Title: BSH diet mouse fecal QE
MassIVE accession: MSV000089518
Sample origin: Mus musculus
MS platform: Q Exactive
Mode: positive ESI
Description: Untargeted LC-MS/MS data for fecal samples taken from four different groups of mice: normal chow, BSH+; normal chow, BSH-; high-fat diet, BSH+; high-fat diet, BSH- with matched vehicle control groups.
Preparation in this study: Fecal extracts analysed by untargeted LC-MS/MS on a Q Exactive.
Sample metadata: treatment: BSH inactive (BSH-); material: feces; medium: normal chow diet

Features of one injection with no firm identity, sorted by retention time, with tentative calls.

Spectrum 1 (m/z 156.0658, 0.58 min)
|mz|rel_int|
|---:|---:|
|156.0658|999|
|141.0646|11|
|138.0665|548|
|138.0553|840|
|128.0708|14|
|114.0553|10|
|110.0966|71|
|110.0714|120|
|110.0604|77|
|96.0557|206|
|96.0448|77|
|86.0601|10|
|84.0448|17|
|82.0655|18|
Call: Composition C7H10NO3+; not identified further.

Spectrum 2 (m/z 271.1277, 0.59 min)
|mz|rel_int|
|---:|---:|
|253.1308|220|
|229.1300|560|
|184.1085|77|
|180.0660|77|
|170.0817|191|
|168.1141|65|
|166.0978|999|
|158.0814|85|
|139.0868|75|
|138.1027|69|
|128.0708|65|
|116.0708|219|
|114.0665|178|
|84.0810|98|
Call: Fragments with one fitting formula: 170.0817 C8H12NO3+, 166.0978 C8H12N3O+, 158.0814 C7H12NO3+, 139.0868 C7H11N2O+, 138.1027 C7H12N3+, 128.0708 C6H10NO2+, 116.0708 C5H10NO2+, 114.0665 C4H8N3O+, 84.0810 C5H10N+.

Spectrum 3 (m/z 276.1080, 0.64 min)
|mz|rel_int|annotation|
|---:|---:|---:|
|276.1060|43|C11H18NO7+ (precursor)|
|258.1338|94||
|230.1400|64||
|186.0764|101|C8H12NO4+ (C3H6O3 lost)|
|168.0657|157|C8H10NO3+|
|144.0657|201|C6H10NO3+|
|138.0551|999|C7H8NO2+|
|126.0551|211|C6H8NO2+|
|109.0284|30||
|98.0601|58|C5H8NO+|
|97.0285|29||
|96.0446|56|C5H6NO+|
|86.0966|72|C5H12N+|
|84.0447|82|C4H6NO+|
Call: Likely N-Acetylmuramic Acid, CC(=O)NC1C(O)OC(CO)C(O)C1OC(C)C(=O)O (C11H19NO8, [M+H-H2O]+).
Candidates, with the chance of each: N-Acetylmuramic Acid, CC(=O)NC1C(O)OC(CO)C(O)C1OC(C)C(=O)O as [M+H-H2O]+ (76%); CC(O)=NC1C2OCC(O2)C(O)C1OC(C)C(=O)O as [M+H]+ (13%); something else (11%)

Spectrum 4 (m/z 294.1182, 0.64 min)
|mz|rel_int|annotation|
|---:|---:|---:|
|276.1443|646||
|276.1093|114||
|258.1339|396||
|248.1492|92||
|230.1393|360||
|210.1133|104||
|186.0764|185|C8H12NO4+|
|168.0660|230|C8H10NO3+|
|144.0658|198|C6H10NO3+|
|138.0551|999|C7H8NO2+|
|132.1021|125|C6H14NO2+|
|126.0551|269|C6H8NO2+|
|88.0396|85|C3H6NO2+|
|86.0966|175|C5H12N+|
Call: Tentatively N-Acetylmuramic Acid, CC(=O)NC1C(O)OC(CO)C(O)C1OC(C)C(=O)O (C11H19NO8, [M+H]+).
Candidates for C11H19NO8 [M+H]+, with the chance of each: N-Acetylmuramic Acid, CC(=O)NC1C(O)OC(CO)C(O)C1OC(C)C(=O)O (68%); something else (32%)

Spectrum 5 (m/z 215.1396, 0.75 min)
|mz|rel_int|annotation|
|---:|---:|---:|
|215.1395|221|C10H19N2O3+ (precursor)|
|198.1128|169|C10H16NO3+ (NH3 lost)|
|198.0762|13||
|118.0864|17||
|116.0708|999|C5H10NO2+ (C5H9NO lost)|
|100.0760|11||
|86.0968|12||
|84.0810|13||
Call: [M+H]+ of C10H18N2O3; a weak lead is Valylproline, CC(C)C(N)C(=O)N1CCCC1C(=O)O or something close to it. Likely class: Carboxylic acids and derivatives.

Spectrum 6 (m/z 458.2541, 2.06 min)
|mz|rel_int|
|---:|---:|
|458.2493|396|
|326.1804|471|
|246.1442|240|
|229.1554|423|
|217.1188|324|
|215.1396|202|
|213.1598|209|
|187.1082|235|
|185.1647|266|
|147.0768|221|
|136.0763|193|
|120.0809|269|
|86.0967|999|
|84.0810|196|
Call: Fragments with one fitting formula: 147.0768 C5H11N2O3+, 136.0763 C8H10NO+, 120.0809 C8H10N+, 86.0967 C5H12N+, 84.0810 C5H10N+. Possible markers: 136.0763 (tyrosine immonium), 120.0809 (phenylalanine immonium), 86.0967 (leucine or isoleucine immonium).

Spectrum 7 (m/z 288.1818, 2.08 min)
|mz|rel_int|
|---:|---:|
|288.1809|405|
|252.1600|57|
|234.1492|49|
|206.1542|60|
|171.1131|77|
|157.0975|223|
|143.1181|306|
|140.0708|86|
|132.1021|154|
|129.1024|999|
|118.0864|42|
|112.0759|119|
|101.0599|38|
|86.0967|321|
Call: Fragments with one fitting formula: 140.0708 C7H10NO2+, 132.1021 C6H14NO2+, 129.1024 C6H13N2O+, 112.0759 C6H10NO+, 86.0967 C5H12N+. Possible markers: 86.0967 (leucine or isoleucine immonium).

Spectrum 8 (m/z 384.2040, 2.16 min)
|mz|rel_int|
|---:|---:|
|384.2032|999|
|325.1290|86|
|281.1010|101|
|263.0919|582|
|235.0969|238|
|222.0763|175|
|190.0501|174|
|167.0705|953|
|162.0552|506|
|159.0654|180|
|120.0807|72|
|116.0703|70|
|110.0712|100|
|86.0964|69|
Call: Fragments with one fitting formula: 159.0654 C7H11O4+, 120.0807 C8H10N+, 116.0703 C5H10NO2+, 110.0712 C5H8N3+, 86.0964 C5H12N+.

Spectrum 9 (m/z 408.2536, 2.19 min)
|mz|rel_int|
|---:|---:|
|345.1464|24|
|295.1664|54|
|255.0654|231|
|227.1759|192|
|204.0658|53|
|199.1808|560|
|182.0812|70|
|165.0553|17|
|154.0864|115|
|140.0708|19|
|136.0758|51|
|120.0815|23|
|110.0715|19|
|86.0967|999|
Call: Fragments with one fitting formula: 154.0864 C8H12NO2+, 136.0758 C8H10NO+, 86.0967 C5H12N+. Possible markers: 86.0967 (leucine or isoleucine immonium).

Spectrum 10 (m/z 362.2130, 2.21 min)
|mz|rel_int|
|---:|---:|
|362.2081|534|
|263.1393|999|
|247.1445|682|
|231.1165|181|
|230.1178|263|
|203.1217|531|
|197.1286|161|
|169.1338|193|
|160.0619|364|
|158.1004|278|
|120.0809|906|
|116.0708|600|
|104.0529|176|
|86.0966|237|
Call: Fragments with one fitting formula: 169.1338 C9H17N2O+, 160.0619 C7H6N5+, 120.0809 C8H10N+, 116.0708 C5H10NO2+, 86.0966 C5H12N+. Possible markers: 120.0809 (phenylalanine immonium), 86.0966 (leucine or isoleucine immonium).

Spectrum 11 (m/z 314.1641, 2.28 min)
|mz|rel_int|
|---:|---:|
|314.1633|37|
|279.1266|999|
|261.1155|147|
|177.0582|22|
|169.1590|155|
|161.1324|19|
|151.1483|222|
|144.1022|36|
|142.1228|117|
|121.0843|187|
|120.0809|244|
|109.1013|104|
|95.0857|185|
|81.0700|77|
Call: Precursor loses H2O + NH3 to 279.1266. Fragments with one fitting formula: 169.1590 C11H21O+, 151.1483 C11H19+, 142.1228 C8H16NO+, 120.0809 C8H10N+, 109.1013 C8H13+, 95.0857 C7H11+, 81.0700 C6H9+. Possible markers: 120.0809 (phenylalanine immonium).

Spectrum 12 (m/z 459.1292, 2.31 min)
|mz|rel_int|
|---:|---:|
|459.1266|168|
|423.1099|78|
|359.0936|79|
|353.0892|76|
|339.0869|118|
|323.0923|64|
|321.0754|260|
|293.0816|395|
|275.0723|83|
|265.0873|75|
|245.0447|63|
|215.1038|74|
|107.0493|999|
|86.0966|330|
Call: Fragments with one fitting formula: 107.0493 C7H7O+, 86.0966 C5H12N+. Possible markers: 86.0966 (leucine or isoleucine immonium).

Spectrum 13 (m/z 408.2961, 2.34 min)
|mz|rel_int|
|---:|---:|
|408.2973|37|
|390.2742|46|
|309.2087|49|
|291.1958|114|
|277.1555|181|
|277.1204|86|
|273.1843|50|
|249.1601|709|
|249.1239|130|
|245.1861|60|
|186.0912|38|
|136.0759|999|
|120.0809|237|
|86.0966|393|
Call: Fragments with one fitting formula: 136.0759 C8H10NO+, 120.0809 C8H10N+, 86.0966 C5H12N+. Possible markers: 136.0759 (tyrosine immonium), 120.0809 (phenylalanine immonium), 86.0966 (leucine or isoleucine immonium).

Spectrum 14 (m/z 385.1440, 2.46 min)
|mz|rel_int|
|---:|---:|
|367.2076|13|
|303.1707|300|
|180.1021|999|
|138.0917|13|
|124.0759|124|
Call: Fragments with one fitting formula: 124.0759 C7H10NO+. Candidate ion formulas, none certain: C17H25N2O6S+ (95% of fragment height).

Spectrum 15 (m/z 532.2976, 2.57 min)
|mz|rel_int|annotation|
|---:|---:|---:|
|514.2801|118||
|496.2730|261|C26H42NO6S+ (2 H2O lost)|
|479.2672|206||
|478.2630|478|C26H40NO5S+ (3 H2O lost)|
|460.2531|276|C26H38NO4S+ (H8O4 lost)|
|353.2470|381|C24H33O2+|
|335.2373|733|C24H31O+|
|317.2266|149|C24H29+|
|253.1583|86|C18H21O+|
|211.1486|168|C16H19+|
|208.0640|421|C7H14NO4S+|
|156.0774|110||
|126.0221|999|C2H8NO3S+|
|110.0714|137||
Call: Best ion formula, uncertain: C26H46NO8S+.
